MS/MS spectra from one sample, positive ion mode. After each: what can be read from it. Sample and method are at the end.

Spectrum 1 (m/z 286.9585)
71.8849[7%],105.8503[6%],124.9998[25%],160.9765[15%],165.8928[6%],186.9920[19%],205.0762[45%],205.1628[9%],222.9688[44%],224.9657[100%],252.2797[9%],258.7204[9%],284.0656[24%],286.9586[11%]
Tentative composition C6H13Cl3O4P+. The selected precursor is its M+2 isotope peak. tR 4.6 min.

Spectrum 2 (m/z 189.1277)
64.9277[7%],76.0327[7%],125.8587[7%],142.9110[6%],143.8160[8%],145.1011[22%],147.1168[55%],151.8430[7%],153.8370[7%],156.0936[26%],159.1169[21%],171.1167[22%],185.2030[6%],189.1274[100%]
Composition C13H17O+; not identified further. This scan alone may not settle the call. Confidence 0.98. tR 4.8 min.
Peak assignments: m/z 189.1274 precursor; m/z 171.1167 C13H15+ (loss of H2O); m/z 159.1169 C12H15+ (loss of CH2O); m/z 156.0936 C12H12+•; m/z 147.1168 C11H15+ (loss of C2H2O); m/z 145.1011 C11H13+ (loss of C2H4O)

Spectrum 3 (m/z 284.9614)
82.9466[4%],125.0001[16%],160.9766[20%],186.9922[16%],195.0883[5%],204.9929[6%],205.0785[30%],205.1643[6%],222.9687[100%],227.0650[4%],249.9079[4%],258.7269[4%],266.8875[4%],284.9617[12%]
[M+H]+ of C6H12Cl3O4P, probably Tris(2-chloroethyl) phosphate, O=P(OCCCl)(OCCCl)OCCCl. This scan alone may not settle the call. Confidence 0.87. tR 4.9 min.
Possible structures for C6H12Cl3O4P [M+H]+ (probability): Tris(2-chloroethyl) phosphate, O=P(OCCCl)(OCCCl)OCCCl (87%); not listed (13%)

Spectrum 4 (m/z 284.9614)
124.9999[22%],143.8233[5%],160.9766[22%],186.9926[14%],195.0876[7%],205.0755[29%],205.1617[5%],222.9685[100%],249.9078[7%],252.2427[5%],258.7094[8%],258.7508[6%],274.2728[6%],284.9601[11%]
[M+H]+ of C6H12Cl3O4P, probably Tris(2-chloroethyl) phosphate, O=P(OCCCl)(OCCCl)OCCCl. Likely class: Organic phosphoric acids and derivatives. This scan alone may not settle the call. Confidence 0.87. tR 5.3 min.
Possible structures for C6H12Cl3O4P [M+H]+ (probability): Tris(2-chloroethyl) phosphate, O=P(OCCCl)(OCCCl)OCCCl (87%); not listed (13%)

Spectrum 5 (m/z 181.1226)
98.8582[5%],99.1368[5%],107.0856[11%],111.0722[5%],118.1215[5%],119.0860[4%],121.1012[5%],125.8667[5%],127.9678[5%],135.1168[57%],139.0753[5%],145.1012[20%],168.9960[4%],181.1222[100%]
Tentatively Dihydroactinidiolide, CC1(C)CCCC2(C)OC(=O)C=C12 (C11H16O2, [M+H]+). Confidence 0.50. tR 5.9 min.
Peak assignments: m/z 181.1222 precursor; m/z 145.1012 C11H13+ (loss of 2 H2O); m/z 139.0753 C8H11O2+ (loss of C3H6); m/z 135.1168 C10H15+ (loss of CH2O2); m/z 121.1012 C9H13+ (loss of C2H4O2); m/z 119.0860 C9H11+ (loss of C2H6O2); m/z 107.0856 C8H11+ (loss of C3H6O2)
Possible structures for C11H16O2 [M+H]+ (probability): Dihydroactinidiolide, CC1(C)CCCC2(C)OC(=O)C=C12 (50%); 3,4-dimethyl-1-oxaspiro[4.5]dec-3-en-2-one, CC1=C(C)C2(CCCCC2)OC1=O (12%); 3,6,6-trimethyl-4,5,7,7a-tetrahydro-1-benzofuran-2-one, CC1=C2CCC(C)(C)CC2OC1=O (9%); not listed (29%)

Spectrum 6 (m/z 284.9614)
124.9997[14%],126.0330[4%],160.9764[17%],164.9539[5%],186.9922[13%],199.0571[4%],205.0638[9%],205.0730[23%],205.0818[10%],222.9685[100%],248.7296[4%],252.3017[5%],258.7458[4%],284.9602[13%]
[M+H]+ of C6H12Cl3O4P, probably Tris(2-chloroethyl) phosphate, O=P(OCCCl)(OCCCl)OCCCl. This scan alone may not settle the call. Confidence 0.84. tR 6.3 min.
Possible structures for C6H12Cl3O4P [M+H]+ (probability): Tris(2-chloroethyl) phosphate, O=P(OCCCl)(OCCCl)OCCCl (84%); not listed (16%)

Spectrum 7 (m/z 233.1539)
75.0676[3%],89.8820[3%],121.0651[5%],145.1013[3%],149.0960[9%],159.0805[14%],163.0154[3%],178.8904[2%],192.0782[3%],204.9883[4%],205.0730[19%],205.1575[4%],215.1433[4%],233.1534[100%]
Tentative composition C15H21O2+. tR 6.5 min.

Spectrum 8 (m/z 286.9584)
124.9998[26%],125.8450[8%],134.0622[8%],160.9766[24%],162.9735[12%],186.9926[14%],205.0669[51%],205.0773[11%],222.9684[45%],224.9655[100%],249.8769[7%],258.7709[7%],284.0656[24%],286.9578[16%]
Tentative composition C6H13Cl3O4P+. The selected precursor is its M+2 isotope peak. tR 6.8 min.

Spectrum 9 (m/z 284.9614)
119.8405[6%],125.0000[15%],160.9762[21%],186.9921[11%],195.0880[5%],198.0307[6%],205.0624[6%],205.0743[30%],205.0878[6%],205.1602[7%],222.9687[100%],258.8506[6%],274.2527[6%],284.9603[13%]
Tentatively Tris(2-chloroethyl) phosphate, O=P(OCCCl)(OCCCl)OCCCl (C6H12Cl3O4P, [M+H]+). Likely class: Organic phosphoric acids and derivatives. This scan alone may not settle the call. Confidence 0.65. tR 7.0 min.
Possible structures for C6H12Cl3O4P [M+H]+ (probability): Tris(2-chloroethyl) phosphate, O=P(OCCCl)(OCCCl)OCCCl (65%); 2-[bis(2-chloroethoxy)phosphoryl]ethyl hypochlorite, O=P(CCOCl)(OCCCl)OCCCl (3%); not listed (32%)

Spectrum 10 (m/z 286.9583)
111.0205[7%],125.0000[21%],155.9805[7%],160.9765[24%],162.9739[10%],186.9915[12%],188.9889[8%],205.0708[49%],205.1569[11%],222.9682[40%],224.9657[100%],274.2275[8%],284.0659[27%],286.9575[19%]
Tentative composition C6H13Cl3O4P+. The selected precursor is its M+2 isotope peak. tR 7.6 min.

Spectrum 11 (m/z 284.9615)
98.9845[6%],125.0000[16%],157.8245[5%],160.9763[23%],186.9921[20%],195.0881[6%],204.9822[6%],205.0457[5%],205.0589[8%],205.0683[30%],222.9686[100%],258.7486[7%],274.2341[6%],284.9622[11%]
[M+H]+ of C6H12Cl3O4P, probably Tris(2-chloroethyl) phosphate, O=P(OCCCl)(OCCCl)OCCCl. This scan alone may not settle the call. Confidence 0.84. tR 7.8 min.
Possible structures for C6H12Cl3O4P [M+H]+ (probability): Tris(2-chloroethyl) phosphate, O=P(OCCCl)(OCCCl)OCCCl (84%); not listed (16%)

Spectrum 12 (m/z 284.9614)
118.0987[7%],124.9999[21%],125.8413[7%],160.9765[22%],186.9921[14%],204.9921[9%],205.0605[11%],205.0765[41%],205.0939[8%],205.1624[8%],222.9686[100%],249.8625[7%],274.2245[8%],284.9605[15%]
[M+H]+ of C6H12Cl3O4P, probably Tris(2-chloroethyl) phosphate, O=P(OCCCl)(OCCCl)OCCCl. Likely class: Organic phosphoric acids and derivatives. This scan alone may not settle the call. Confidence 0.87. tR 8.4 min.
Possible structures for C6H12Cl3O4P [M+H]+ (probability): Tris(2-chloroethyl) phosphate, O=P(OCCCl)(OCCCl)OCCCl (87%); not listed (13%)

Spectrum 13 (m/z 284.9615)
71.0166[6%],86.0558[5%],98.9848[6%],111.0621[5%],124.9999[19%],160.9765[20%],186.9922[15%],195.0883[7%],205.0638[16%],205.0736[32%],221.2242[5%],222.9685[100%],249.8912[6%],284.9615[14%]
[M+H]+ of C6H12Cl3O4P, probably Tris(2-chloroethyl) phosphate, O=P(OCCCl)(OCCCl)OCCCl. This scan alone may not settle the call. Confidence 0.89. tR 9.0 min.
Possible structures for C6H12Cl3O4P [M+H]+ (probability): Tris(2-chloroethyl) phosphate, O=P(OCCCl)(OCCCl)OCCCl (89%); not listed (11%)

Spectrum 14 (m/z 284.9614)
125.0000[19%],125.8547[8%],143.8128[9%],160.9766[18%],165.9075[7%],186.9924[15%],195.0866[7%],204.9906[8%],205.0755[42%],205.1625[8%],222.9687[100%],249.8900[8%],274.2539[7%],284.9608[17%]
[M+H]+ of C6H12Cl3O4P, probably Tris(2-chloroethyl) phosphate, O=P(OCCCl)(OCCCl)OCCCl. Likely class: Organic phosphoric acids and derivatives. This scan alone may not settle the call. Confidence 0.87. tR 9.6 min.
Possible structures for C6H12Cl3O4P [M+H]+ (probability): Tris(2-chloroethyl) phosphate, O=P(OCCCl)(OCCCl)OCCCl (87%); not listed (13%)

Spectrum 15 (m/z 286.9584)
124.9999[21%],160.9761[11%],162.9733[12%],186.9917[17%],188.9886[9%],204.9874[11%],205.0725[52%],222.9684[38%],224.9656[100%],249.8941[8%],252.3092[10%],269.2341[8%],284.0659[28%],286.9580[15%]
Tentative composition C6H13Cl3O4P+. The selected precursor is its M+2 isotope peak. tR 9.7 min.

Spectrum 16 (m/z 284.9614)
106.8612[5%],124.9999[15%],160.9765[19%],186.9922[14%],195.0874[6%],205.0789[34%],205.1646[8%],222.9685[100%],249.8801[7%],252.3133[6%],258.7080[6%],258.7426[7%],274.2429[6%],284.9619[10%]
Tentatively Tris(2-chloroethyl) phosphate, O=P(OCCCl)(OCCCl)OCCCl (C6H12Cl3O4P, [M+H]+). Confidence 0.58. tR 10.4 min.
Possible structures for C6H12Cl3O4P [M+H]+ (probability): Tris(2-chloroethyl) phosphate, O=P(OCCCl)(OCCCl)OCCCl (58%); not listed (42%)

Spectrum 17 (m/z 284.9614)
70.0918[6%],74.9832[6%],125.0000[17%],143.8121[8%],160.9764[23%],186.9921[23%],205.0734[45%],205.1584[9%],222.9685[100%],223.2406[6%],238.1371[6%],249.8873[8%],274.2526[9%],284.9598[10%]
[M+H]+ of C6H12Cl3O4P, probably Tris(2-chloroethyl) phosphate, O=P(OCCCl)(OCCCl)OCCCl. This scan alone may not settle the call. Confidence 0.87. tR 11.1 min.
Possible structures for C6H12Cl3O4P [M+H]+ (probability): Tris(2-chloroethyl) phosphate, O=P(OCCCl)(OCCCl)OCCCl (87%); not listed (13%)

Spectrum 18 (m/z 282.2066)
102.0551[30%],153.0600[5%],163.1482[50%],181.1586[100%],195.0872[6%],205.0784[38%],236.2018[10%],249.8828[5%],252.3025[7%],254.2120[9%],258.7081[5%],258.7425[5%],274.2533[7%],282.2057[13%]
Mass differences fit CH2O2 to 236.2018. Low-mass fragments fit 163.1482 C12H19+, 102.0551 C4H8NO2+. No confident formula. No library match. tR 11.3 min.

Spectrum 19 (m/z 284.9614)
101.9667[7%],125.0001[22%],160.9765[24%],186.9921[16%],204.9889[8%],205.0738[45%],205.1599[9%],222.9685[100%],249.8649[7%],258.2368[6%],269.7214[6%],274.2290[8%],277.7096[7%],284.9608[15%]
Tentatively Tris(2-chloroethyl) phosphate, O=P(OCCCl)(OCCCl)OCCCl (C6H12Cl3O4P, [M+H]+). Likely class: Organic phosphoric acids and derivatives. This scan alone may not settle the call. Confidence 0.66. tR 11.8 min.
Possible structures for C6H12Cl3O4P [M+H]+ (probability): Tris(2-chloroethyl) phosphate, O=P(OCCCl)(OCCCl)OCCCl (66%); not listed (34%)

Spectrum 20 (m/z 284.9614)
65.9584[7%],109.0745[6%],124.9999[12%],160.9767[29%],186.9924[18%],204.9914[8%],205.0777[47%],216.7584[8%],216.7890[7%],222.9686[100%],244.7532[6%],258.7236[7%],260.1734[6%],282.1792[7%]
Composition C6H13Cl3O4P+; not identified further. This scan alone may not settle the call. tR 12.6 min.

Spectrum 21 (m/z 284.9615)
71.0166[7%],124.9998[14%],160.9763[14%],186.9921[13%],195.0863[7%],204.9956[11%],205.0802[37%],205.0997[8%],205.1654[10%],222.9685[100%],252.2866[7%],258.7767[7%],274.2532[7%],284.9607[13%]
[M+H]+ of C6H12Cl3O4P, probably Tris(2-chloroethyl) phosphate, O=P(OCCCl)(OCCCl)OCCCl. This scan alone may not settle the call. Confidence 0.87. tR 13.0 min.
Peak assignments: m/z 284.9607 precursor; m/z 204.9956 C6H12Cl3O+ (loss of HPO3)
Possible structures for C6H12Cl3O4P [M+H]+ (probability): Tris(2-chloroethyl) phosphate, O=P(OCCCl)(OCCCl)OCCCl (87%); not listed (13%)

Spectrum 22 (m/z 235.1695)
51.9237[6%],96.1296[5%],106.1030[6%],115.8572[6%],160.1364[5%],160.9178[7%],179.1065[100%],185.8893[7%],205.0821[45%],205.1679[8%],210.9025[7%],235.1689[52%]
Tentative composition C15H23O2+. Confidence 0.51. tR 13.5 min.
Peak assignments: m/z 235.1689 precursor; m/z 179.1065 C11H15O2+ (loss of C4H8)

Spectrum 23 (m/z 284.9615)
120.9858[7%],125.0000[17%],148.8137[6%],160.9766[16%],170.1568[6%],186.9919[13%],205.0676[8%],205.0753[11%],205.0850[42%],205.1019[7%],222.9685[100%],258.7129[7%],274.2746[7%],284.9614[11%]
[M+H]+ of C6H12Cl3O4P, probably Tris(2-chloroethyl) phosphate, O=P(OCCCl)(OCCCl)OCCCl. Confidence 0.71. tR 13.7 min.
Possible structures for C6H12Cl3O4P [M+H]+ (probability): Tris(2-chloroethyl) phosphate, O=P(OCCCl)(OCCCl)OCCCl (71%); not listed (29%)

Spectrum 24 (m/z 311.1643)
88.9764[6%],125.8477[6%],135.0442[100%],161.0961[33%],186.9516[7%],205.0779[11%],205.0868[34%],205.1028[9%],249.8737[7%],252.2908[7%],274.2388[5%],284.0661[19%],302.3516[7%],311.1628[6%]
[M+H]+ of C20H22O3, probably Avobenzone, COc1ccc(C(=O)CC(=O)c2ccc(C(C)(C)C)cc2)cc1. This scan alone may not settle the call. Confidence 0.84. tR 14.1 min.
Peak assignments: m/z 311.1628 precursor; m/z 161.0961 C11H13O+ (piece *C(=O)c1ccc(C(C)(C)C)cc1); m/z 135.0442 C8H7O2+ methylenedioxybenzyl or methoxybenzoyl
Possible structures for C20H22O3 [M+H]+ (probability): Avobenzone, COc1ccc(C(=O)CC(=O)c2ccc(C(C)(C)C)cc2)cc1 (84%); not listed (16%)

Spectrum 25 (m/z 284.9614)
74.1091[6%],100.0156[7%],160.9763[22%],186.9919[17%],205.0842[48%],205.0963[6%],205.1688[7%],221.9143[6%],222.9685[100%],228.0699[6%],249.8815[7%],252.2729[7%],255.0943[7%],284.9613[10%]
[M+H]+ of C6H12Cl3O4P, probably Tris(2-chloroethyl) phosphate, O=P(OCCCl)(OCCCl)OCCCl. Likely class: Organic phosphoric acids and derivatives. Confidence 0.71. tR 14.3 min.
Possible structures for C6H12Cl3O4P [M+H]+ (probability): Tris(2-chloroethyl) phosphate, O=P(OCCCl)(OCCCl)OCCCl (71%); not listed (29%)

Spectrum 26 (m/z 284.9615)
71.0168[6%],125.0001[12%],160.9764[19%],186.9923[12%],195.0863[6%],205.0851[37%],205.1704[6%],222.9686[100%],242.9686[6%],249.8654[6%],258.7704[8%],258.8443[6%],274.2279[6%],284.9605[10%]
Tentatively Tris(2-chloroethyl) phosphate, O=P(OCCCl)(OCCCl)OCCCl (C6H12Cl3O4P, [M+H]+). Confidence 0.58. tR 14.9 min.
Possible structures for C6H12Cl3O4P [M+H]+ (probability): Tris(2-chloroethyl) phosphate, O=P(OCCCl)(OCCCl)OCCCl (58%); not listed (42%)

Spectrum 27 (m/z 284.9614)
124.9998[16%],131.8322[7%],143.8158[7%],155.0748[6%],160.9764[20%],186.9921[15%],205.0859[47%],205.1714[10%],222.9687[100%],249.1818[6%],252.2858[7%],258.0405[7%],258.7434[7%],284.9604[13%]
[M+H]+ of C6H12Cl3O4P, probably Tris(2-chloroethyl) phosphate, O=P(OCCCl)(OCCCl)OCCCl. Likely class: Organic phosphoric acids and derivatives. Confidence 0.71. tR 15.4 min.
Possible structures for C6H12Cl3O4P [M+H]+ (probability): Tris(2-chloroethyl) phosphate, O=P(OCCCl)(OCCCl)OCCCl (71%); not listed (29%)

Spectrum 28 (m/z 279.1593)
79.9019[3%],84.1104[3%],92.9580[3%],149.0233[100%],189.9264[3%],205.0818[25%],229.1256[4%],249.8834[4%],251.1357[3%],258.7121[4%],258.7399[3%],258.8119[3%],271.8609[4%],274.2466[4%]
[M+H]+ of C16H22O4; a weak lead is Dibutyl phthalate, CCCCOC(=O)c1ccccc1C(=O)OCCCC or something close to it. Confidence 0.60. tR 15.9 min.
Peak assignments: m/z 149.0233 C8H5O3+
Possible structures for C16H22O4 [M+H]+ (probability): Dibutyl phthalate, CCCCOC(=O)c1ccccc1C(=O)OCCCC (39%); Butyl isobutyl phthalate, CCCCOC(=O)c1ccccc1C(=O)OCC(C)C (14%); Diisobutyl phthalate, CC(C)COC(=O)c1ccccc1C(=O)OCC(C)C (6%); not listed (41%)

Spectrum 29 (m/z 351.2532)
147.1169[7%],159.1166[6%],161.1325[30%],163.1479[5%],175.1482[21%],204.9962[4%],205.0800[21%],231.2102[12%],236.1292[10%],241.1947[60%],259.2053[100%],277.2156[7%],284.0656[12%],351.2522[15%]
Composition C21H35O4+; not identified further. Confidence 1.00. tR 16.1 min.
Peak assignments: m/z 351.2522 precursor; m/z 277.2156 C18H29O2+ (loss of C3H6O2); m/z 259.2053 C18H27O+ (loss of C3H8O3); m/z 241.1947 C18H25+; m/z 231.2102 C17H27+; m/z 175.1482 C13H19+; m/z 163.1479 C12H19+; m/z 161.1325 C12H17+; m/z 159.1166 C12H15+; m/z 147.1169 C11H15+

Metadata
Listed for the study as a whole: microalgae, Cladophora, Ascophyllum nodosum, Saccorhiza polyschides
Acquired on: LTQ Orbitrap
Strain: CCAP 931-6
Material: microalgal culture extract
Extract: ethyl acetate
Project: Exploring the Chemical Space of Seaweeds and Microalgae Using Comparative Metabolomics
